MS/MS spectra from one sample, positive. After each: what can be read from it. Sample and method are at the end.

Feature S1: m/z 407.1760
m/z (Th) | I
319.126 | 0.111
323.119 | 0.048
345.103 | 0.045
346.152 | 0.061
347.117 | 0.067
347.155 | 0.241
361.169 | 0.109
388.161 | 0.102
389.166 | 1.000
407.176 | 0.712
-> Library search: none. No confident formula. Mass differences fit H2O to 389.166, CH2O2 to 361.169, C2H4O2 to 347.155. Retention time: 16.7 min.

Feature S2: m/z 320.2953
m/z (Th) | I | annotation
67.055 | 0.029 | C5H7+
69.070 | 0.120 | C5H9+
81.070 | 0.042 | C6H9+
84.081 | 0.032 | C5H10N+
86.096 | 0.204 | C5H12N+
95.086 | 0.037 | C7H11+
109.101 | 0.025 | C8H13+
112.076 | 0.200 | C6H10NO+
138.091 | 0.020 | C8H12NO+
320.295 | 1.000 | C21H38NO+ (precursor)
-> Tentatively the lipid FA 16:2 amide of piperidine (C21H37NO, [M+H]+). Retention time: 17.2 min.

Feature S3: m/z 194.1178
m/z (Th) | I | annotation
58.066 | 0.197 | C3H8N+
107.049 | 0.043 | C7H7O+ (loss of C4H9NO)
111.968 | 0.039 | 
129.979 | 0.028 | 
135.044 | 0.680 | C8H7O2+ (loss of C3H9N)
188.925 | 0.078 | 
194.117 | 1.000 | C11H16NO2+ (precursor)
-> [M]+ of C11H16NO2; best candidate, uncertain: (4-carboxyphenyl)methyl-trimethylazanium, C[N+](C)(C)Cc1ccc(C(=O)O)cc1. Retention time: 19.5 min.
Chance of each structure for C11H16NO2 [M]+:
  (4-carboxyphenyl)methyl-trimethylazanium, C[N+](C)(C)Cc1ccc(C(=O)O)cc1 0.57
  (3-carboxyphenyl)methyl-trimethylazanium, C[N+](C)(C)Cc1cccc(C(=O)O)c1 0.06
  other 0.37

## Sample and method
Instrument: Q Exactive
Preparation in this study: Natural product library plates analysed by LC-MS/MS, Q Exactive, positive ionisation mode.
This injection: method: Q Exactive, positive mode; material: natural product library plate
Title: NIH NPAC ACONN Natural Products - Q-Exactive - Positive
